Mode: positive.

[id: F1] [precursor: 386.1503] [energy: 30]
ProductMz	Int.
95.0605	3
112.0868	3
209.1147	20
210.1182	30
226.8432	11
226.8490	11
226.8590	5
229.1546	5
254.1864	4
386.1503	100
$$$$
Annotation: Losses from the precursor: C6H8O6 to 210.1182. Small ions: 112.0868 C5H10N3+, 95.0605 C5H7N2+. No confident formula. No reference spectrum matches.
